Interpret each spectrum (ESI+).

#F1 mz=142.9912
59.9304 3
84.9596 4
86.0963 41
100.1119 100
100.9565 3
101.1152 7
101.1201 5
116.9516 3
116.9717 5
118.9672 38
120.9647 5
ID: Formula: undetermined. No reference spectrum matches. Elutes at 0.3 min.

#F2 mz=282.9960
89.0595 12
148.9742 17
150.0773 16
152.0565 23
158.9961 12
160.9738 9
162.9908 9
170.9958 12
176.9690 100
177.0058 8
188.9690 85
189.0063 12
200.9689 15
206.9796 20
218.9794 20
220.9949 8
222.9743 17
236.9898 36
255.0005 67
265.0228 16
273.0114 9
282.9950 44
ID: Mass differences fit CO to 255.0005, CH2O2 to 236.9898, C2H4O2 to 222.9743, CH2O2 + H2O to 218.9794. Tentative formulas, best first: C6H8N2O9P+ 0.36. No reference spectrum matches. Elutes at 0.3 min.

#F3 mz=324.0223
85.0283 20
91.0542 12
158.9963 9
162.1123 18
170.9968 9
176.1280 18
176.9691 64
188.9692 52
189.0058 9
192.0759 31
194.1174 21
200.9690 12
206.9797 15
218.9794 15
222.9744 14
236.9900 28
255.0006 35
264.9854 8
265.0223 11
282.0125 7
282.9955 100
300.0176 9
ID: Tentative formulas, best first: C8H11N3O9P+ 0.65. If right, neutral C8H10N3O9P, [M+H]+. If C8H11N3O9P+: peaks explained: 282.9955 C6H8N2O9P+, 282.0125 C6H9N3O8P+, 265.0223 C7H10N2O7P+, 264.9854 C6H6N2O8P+, 255.0006 C5H8N2O8P+, 236.9900 C5H6N2O7P+, 222.9744 C4H4N2O7P+, 218.9794 C5H4N2O6P+, 206.9797 C4H4N2O6P+, 189.0058 C5H6N2O4P+, 188.9692 C4H2N2O5P+, 176.9691 C3H2N2O5P+, 91.0542 C7H7+, 85.0283 C4H5O2+. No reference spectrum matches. Elutes at 0.3 min.

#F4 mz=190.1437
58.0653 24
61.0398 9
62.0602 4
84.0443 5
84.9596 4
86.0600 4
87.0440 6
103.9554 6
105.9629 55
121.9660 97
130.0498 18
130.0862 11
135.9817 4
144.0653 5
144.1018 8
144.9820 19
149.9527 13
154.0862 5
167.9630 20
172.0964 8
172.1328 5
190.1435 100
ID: Best ion formula, uncertain: C9H20NO3+. Much of the strong signal is not assigned to this ion. Elutes at 0.3 min.

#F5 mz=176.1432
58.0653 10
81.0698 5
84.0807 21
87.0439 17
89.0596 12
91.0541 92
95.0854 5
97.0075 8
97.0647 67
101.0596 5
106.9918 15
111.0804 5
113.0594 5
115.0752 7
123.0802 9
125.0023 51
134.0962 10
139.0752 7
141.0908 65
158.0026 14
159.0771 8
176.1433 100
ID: Mass differences fit C3H6 to 134.0962. Small ions: 134.0962 C9H12N+, 95.0854 C7H11+, 91.0541 C7H7+, 84.0807 C5H10N+, 81.0698 C6H9+, 58.0653 C3H8N+. Often a marker: 91.0541 (benzyl or tropylium), 84.0807 (lysine or pipecolate immonium); isomers are possible. Formula: undetermined. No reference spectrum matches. Elutes at 0.5 min.

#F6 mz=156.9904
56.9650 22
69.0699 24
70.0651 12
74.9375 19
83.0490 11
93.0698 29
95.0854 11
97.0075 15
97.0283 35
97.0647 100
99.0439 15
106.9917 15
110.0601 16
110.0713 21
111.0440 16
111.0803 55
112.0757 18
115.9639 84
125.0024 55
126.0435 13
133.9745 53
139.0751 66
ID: Formula: undetermined. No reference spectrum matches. Elutes at 0.6 min.

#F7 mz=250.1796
58.0653 6 C3H8N+ (loss of C12H16O2)
69.0699 3 C5H9+ (loss of C10H15NO2)
91.0541 55 C7H7+ (loss of C8H17NO2)
92.0574 3
114.0912 6 C6H12NO+ (loss of C9H12O)
115.0753 5 C6H11O2+ (loss of C9H13N)
136.1120 7 C9H14N+ (loss of C6H10O2)
148.0184 2
158.1174 21 C8H16NO2+ (loss of C7H8)
165.0500 2
183.0128 4
187.0276 5
191.0294 2
205.0381 3
206.0765 8
209.0399 9
209.0777 3
250.1798 100 C15H24NO2+ (precursor)
ID: Best ion formula, uncertain: C15H24NO2+. A better scan would help confirm this. (p = 0.90). Elutes at 0.7 min.

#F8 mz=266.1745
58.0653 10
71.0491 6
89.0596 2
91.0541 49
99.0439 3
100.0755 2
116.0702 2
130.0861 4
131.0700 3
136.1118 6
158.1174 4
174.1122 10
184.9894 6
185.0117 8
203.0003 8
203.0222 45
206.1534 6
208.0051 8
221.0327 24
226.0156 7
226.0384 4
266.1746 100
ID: Composition C15H24NO3+; not identified further. Elutes at 0.7 min.

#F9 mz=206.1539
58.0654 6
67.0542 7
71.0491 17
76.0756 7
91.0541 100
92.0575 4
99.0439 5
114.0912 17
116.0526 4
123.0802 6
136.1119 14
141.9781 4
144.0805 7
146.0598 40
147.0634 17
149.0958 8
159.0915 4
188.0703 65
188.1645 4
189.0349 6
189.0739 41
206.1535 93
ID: Ion C13H20NO+, likely [M+H]+ of C13H19NO; structure open. Elutes at 0.8 min.

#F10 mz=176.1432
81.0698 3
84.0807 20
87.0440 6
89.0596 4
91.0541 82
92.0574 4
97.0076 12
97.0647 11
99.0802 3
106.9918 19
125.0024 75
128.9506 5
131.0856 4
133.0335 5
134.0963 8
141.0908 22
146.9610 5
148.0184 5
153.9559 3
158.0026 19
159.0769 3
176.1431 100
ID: Best ion formula, uncertain: C12H18N+. The call may need more than this one scan. Elutes at 0.9 min.

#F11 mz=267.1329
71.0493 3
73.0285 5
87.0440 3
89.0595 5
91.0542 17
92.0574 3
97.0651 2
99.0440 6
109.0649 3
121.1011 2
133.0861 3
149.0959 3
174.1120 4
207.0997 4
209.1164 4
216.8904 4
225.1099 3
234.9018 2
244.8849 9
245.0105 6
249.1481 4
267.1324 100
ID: Small ions: 174.1120 C8H16NO3+, 149.0959 C10H13O+, 133.0861 C6H13O3+, 121.1011 C9H13+, 109.0649 C7H9O+, 99.0440 C5H7O2+, 97.0651 C6H9O+, 91.0542 C7H7+, 89.0595 C4H9O2+, 87.0440 C4H7O2+, 73.0285 C3H5O2+, 71.0493 C4H7O+. Often a marker: 133.0861 (polyethylene glycol unit), 91.0542 (benzyl or tropylium), 89.0595 (polyethylene glycol unit); isomers are possible. Formula: undetermined. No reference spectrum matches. Elutes at 1.0 min.

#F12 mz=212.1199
81.0698 4 C6H9+ (loss of C6H10ClN)
91.0541 100 C7H7+ (loss of C5H12ClN)
92.0574 5
93.0698 6 C7H9+ (loss of C5H10ClN)
95.0855 7 C7H11+ (loss of C5H8ClN)
99.0440 6
105.0334 9
107.0855 7 C8H11+ (loss of C4H8ClN)
109.1011 4 C8H13+ (loss of C4H6ClN)
120.0574 21 C5H11ClN+ (loss of C7H8)
125.0595 5
135.0803 7
142.9817 17
149.0596 15
150.0630 7
153.0907 11
167.0703 5
169.0856 7
177.0906 5
188.9863 6
195.1013 9
212.1196 89 C12H19ClN+ (precursor)
ID: Best ion formula, uncertain: C12H19ClN+. Class: Benzene and substituted derivatives. (p = 0.83). Elutes at 1.1 min.
Chance of each structure for C12H19ClN [M]+: 0.18 C[N+](C)(CCCCl)Cc1ccccc1 (in silico); 0.05 benzyl-(2-chloroethyl)-ethyl-methylazanium, CC[N+](C)(CCCl)Cc1ccccc1; 0.77 not listed

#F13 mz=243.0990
55.0546 35 C4H7+ (loss of C4H13O6P)
57.0701 46 C4H9+ (loss of C4H11O6P)
81.0699 30 C6H9+ (loss of C2H11O6P)
83.0854 31 C6H11+ (loss of C2H9O6P)
91.0541 100 C7H7+ (loss of CH13O6P)
95.0491 36 C6H7O+ (loss of C2H13O5P)
95.0855 28 C7H11+ (loss of CH9O6P)
98.9841 28 H4O4P+ (loss of C8H16O2)
99.0441 34 C5H7O2+ (loss of C3H13O4P)
101.0961 24 C6H13O+ (loss of C2H7O5P)
102.0912 47
107.0854 23 C8H11+ (loss of H9O6P)
113.0594 27 C6H9O2+ (loss of C2H11O4P)
123.0802 35 C8H11O+ (loss of H9O5P)
123.1168 23
139.9822 32
143.0104 28 C2H8O5P+ (loss of C6H12O)
155.0703 33 C8H11O3+ (loss of H9O3P)
178.9737 22
181.0498 28
207.1010 26
207.1382 29
ID: [M+H]+ of C8H19O6P; best candidate, uncertain: 2-butoxyethyl 2-hydroxyethyl hydrogen phosphate, CCCCOCCOP(=O)(O)OCCO. A better scan would help confirm this. (p = 0.66). Elutes at 1.2 min.
Chance of each structure for C8H19O6P [M+H]+: 0.66 2-butoxyethyl 2-hydroxyethyl hydrogen phosphate, CCCCOCCOP(=O)(O)OCCO; 0.34 not listed

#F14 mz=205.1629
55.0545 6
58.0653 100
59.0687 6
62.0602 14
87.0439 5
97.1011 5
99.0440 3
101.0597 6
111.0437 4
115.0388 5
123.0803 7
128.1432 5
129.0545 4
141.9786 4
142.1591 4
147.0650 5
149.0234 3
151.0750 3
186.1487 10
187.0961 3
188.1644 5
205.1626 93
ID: Formula: undetermined. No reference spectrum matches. Elutes at 1.5 min.

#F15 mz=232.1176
55.0546 23 C4H7+ (loss of C6H11NO5)
61.0398 29
69.0699 31 C5H9+ (loss of C5H9NO5)
70.0652 51 C4H8N+ (loss of C6H10O5)
72.0444 33 C3H6NO+ (loss of C7H12O4)
72.0808 23 C4H10N+ (loss of C6H8O5)
81.0699 23 C6H9+ (loss of C4H9NO5)
83.0854 65 C6H11+ (loss of C4H7NO5)
85.0397 26
91.0541 53 C7H7+ (loss of C3H11NO5)
95.0854 23 C7H11+ (loss of C3H7NO5)
97.0648 22 C6H9O+ (loss of C4H9NO4)
111.0442 28 C6H7O2+ (loss of C4H11NO3)
111.0802 39 C7H11O+ (loss of C3H7NO4)
114.0912 26 C6H12NO+ (loss of C4H6O4)
157.0857 28 C8H13O3+ (piece *C(=O)CCCCCCC(=O)O)
168.1015 75 C9H14NO2+ (loss of CH2O2 + H2O)
175.0964 100 C8H15O4+ (loss of C2H3NO)
179.1066 41
186.1125 77 C9H16NO3+ (loss of CH2O2)
195.1134 42
214.1075 64 C10H16NO4+ (loss of H2O)
ID: [M+H]+ of C10H17NO5, probably Suberyl glycine, O=C(O)CCCCCCC(=O)NCC(=O)O. Class: Carboxylic acids and derivatives. (p = 0.76). Elutes at 1.5 min.
Chance of each structure for C10H17NO5 [M+H]+: 0.76 Suberyl glycine, O=C(O)CCCCCCC(=O)NCC(=O)O; 0.24 not listed

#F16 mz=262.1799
58.0654 10 C3H8N+
60.0447 3 C2H6NO+
81.0698 3 C6H9+ (loss of C10H15NO2)
83.0855 2 C6H11+ (loss of C10H13NO2)
87.0440 11 C4H7O2+ (loss of C12H17N)
90.9766 4
91.0541 55 C7H7+ (loss of C9H17NO2)
92.0574 2
116.0704 3 C5H10NO2+ (loss of C11H14)
127.0750 6 C7H11O2+ (loss of C9H13N)
170.1172 21 C9H16NO2+ (loss of C7H8)
180.1014 2 C10H14NO2+ (loss of C6H10)
181.0494 5
198.1125 3
201.1962 5
202.1803 11
218.0974 3
221.0785 4
238.9286 4
244.1181 3
256.9402 3
262.1800 100 C16H24NO2+ (precursor)
ID: Ion C16H24NO2+, likely [M]+ of C16H24NO2; structure open. (p = 0.77). Elutes at 1.5 min.

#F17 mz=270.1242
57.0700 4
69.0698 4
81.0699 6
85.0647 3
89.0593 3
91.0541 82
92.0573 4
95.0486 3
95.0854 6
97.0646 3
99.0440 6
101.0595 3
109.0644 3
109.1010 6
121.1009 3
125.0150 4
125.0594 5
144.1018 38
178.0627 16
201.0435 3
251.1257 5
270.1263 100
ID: Small ions: 144.1018 C7H14NO2+, 125.0594 C7H9O2+, 109.1010 C8H13+, 99.0440 C5H7O2+, 95.0854 C7H11+, 91.0541 C7H7+, 81.0699 C6H9+. Often a marker: 91.0541 (benzyl or tropylium); isomers are possible. Formula: undetermined. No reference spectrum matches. Elutes at 1.6 min.

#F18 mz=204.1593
55.0544 1 C4H7+ (loss of C6H15NO3)
58.0653 22 C3H8N+ (loss of C7H14O3)
60.0446 3 C2H6NO+ (loss of C8H16O2)
62.0602 4 C2H8NO+ (loss of C8H14O2)
70.0652 1 C4H8N+ (loss of C6H14O3)
87.0439 3 C4H7O2+ (loss of C6H15NO)
95.0854 1 C7H11+ (loss of C3H11NO3)
97.1010 2 C7H13+ (loss of C3H9NO3)
115.0389 4
116.9662 1
123.0802 4 C8H11O+ (loss of C2H11NO2)
128.1434 1 C8H18N+ (loss of C2H4O3)
139.9820 19
140.9819 1
141.0909 2 C8H13O2+ (loss of C2H9NO)
149.0235 1
151.0752 3
162.9979 2
169.0857 3
186.1487 3 C10H20NO2+ (loss of H2O)
187.0964 3
204.1592 100 C10H22NO3+ (precursor)
ID: Best ion formula, uncertain: C10H22NO3+. (p = 0.88). Elutes at 1.6 min.

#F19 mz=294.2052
58.0654 15 C3H8N+
87.0440 22 C4H7O2+
91.0541 100 C7H7+
92.0576 5
95.0855 6 C7H11+ (loss of C10H17NO3)
97.0648 9 C6H9O+ (loss of C11H19NO2)
123.0804 5 C8H11O+ (loss of C9H17NO2)
135.0439 5 C8H7O2+ (loss of C9H21NO)
136.1124 10 C9H14N+ (loss of C8H14O3)
139.0753 5 C8H11O2+ (loss of C9H17NO)
141.0908 12 C8H13O2+ (loss of C9H15NO)
159.0648 14
167.0710 4 C9H11O3+ (loss of C8H17N)
202.1069 18
202.1434 6 C10H20NO3+ (loss of C7H8)
211.0757 6
222.1480 9 C13H20NO2+ (loss of C4H8O)
231.0143 22
249.1600 5
254.0315 7
294.2062 99 C17H28NO3+ (precursor)
ID: Best ion formula, uncertain: C17H28NO3+. (p = 0.71). Elutes at 1.7 min.

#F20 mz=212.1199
91.0541 100 C7H7+ (loss of C5H12ClN)
92.0574 4
99.0440 6
105.0334 3
120.0573 21 C5H11ClN+ (loss of C7H8)
135.0803 3
142.9815 5
149.0596 6
153.0908 3
155.0699 3
167.0700 5
212.1197 95 C12H19ClN+ (precursor)
ID: Best ion formula, uncertain: C12H19ClN+. Class: Benzene and substituted derivatives. (p = 0.83). Elutes at 1.8 min.
Chance of each structure for C12H19ClN [M]+: 0.18 C[N+](C)(CCCCl)Cc1ccccc1 (in silico); 0.05 benzyl-(2-chloroethyl)-ethyl-methylazanium, CC[N+](C)(CCCl)Cc1ccccc1; 0.77 not listed

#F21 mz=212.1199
71.0491 6
91.0542 100 C7H7+ (loss of C5H12ClN)
93.0698 8 C7H9+ (loss of C5H10ClN)
95.0490 16
95.0854 6 C7H11+ (loss of C5H8ClN)
99.0440 43
100.0472 5
105.0334 6
109.0647 12
120.0574 23 C5H11ClN+ (loss of C7H8)
133.1011 5 C10H13+ (loss of C2H6ClN)
135.0802 15
142.9817 6
149.0598 8
150.0630 5
151.1116 6
152.1060 5
153.0909 15
167.0700 12
169.1222 12
195.1012 6
212.1198 93 C12H19ClN+ (precursor)
ID: Best ion formula, uncertain: C12H19ClN+. Class: Benzene and substituted derivatives. (p = 0.83). Elutes at 2.3 min.
Chance of each structure for C12H19ClN [M]+: 0.18 C[N+](C)(CCCCl)Cc1ccccc1 (in silico); 0.05 benzyl-(2-chloroethyl)-ethyl-methylazanium, CC[N+](C)(CCCl)Cc1ccccc1; 0.77 not listed

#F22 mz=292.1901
58.0655 2 C3H8N+
84.0808 3 C5H10N+
91.0542 42 C7H7+
97.0647 31 C6H9O+ (loss of C11H17NO2)
99.0440 2
111.0437 2
111.0804 8 C7H11O+ (loss of C10H15NO2)
123.0440 5 C7H7O2+ (loss of C10H19NO)
123.0799 2
136.1121 12 C9H14N+ (loss of C8H12O3)
139.0390 8 C7H7O3+ (loss of C10H19N)
139.0753 29 C8H11O2+ (loss of C9H15NO)
140.0422 3
157.0858 50 C8H13O3+ (loss of C9H13N)
158.0893 2
184.1333 2
200.1282 11 C10H18NO3+ (loss of C7H8)
228.9117 2
230.1390 4
275.1068 3
292.1903 100 C17H26NO3+ (precursor)
ID: Best ion formula, uncertain: C17H26NO3+. Class: Benzene and substituted derivatives. (p = 0.88). Elutes at 2.4 min.

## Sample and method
Source given for the study: built environment
Instrument: Q Exactive
Preparation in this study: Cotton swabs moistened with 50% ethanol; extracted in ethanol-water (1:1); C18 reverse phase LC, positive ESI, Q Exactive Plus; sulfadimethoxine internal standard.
Material: metal surface swab
Surface location: door_handle_lab
Method: C18 positive ESI Q Exactive Plus
Extract: 50% ethanol
Setting: research building
Data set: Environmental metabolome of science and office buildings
Tags: built environment
